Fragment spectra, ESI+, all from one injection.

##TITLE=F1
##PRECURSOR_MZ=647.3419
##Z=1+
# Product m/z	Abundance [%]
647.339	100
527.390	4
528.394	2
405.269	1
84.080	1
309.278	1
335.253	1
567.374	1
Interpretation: Neutral losses: HPO3 to 567.374. By mass alone: 84.080 C5H10N+. RT 13.0 min.

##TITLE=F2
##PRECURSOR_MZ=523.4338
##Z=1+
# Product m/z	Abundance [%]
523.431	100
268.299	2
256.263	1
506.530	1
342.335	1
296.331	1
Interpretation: Ion formula C30H60NaO5+; adduct and structure open. Another ion of the same compound would help confirm this. RT 13.3 min.

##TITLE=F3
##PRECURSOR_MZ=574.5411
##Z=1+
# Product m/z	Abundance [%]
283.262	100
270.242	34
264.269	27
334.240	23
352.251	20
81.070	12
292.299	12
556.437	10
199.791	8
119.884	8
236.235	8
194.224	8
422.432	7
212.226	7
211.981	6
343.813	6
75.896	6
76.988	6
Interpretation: By mass alone: 81.070 C6H9+. Tentative formulas, best first: C34H72NO5+ (34% of fragment height). RT 13.6 min.

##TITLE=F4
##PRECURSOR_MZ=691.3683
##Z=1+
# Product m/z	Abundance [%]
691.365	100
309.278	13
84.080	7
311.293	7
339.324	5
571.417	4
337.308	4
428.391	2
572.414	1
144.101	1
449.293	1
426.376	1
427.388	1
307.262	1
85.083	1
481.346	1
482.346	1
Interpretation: By mass alone: 144.101 C7H14NO2+, 84.080 C5H10N+. RT 13.7 min.

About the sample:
Source given for the study: environmental samples
Acquired on: LTQ Orbitrap Elite
Study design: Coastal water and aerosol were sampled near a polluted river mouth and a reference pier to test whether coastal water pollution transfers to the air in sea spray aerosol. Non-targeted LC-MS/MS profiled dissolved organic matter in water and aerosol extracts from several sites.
Material: seawater or river water
Method: LC-MS/MS positive mode, LTQ Orbitrap Elite
Latitude and longitude as deposited: 32.55 N, 117.08 W
Setting: river water (Tijuana River)
Site: Tijuana River
Extract: PPL solid-phase extraction
Study: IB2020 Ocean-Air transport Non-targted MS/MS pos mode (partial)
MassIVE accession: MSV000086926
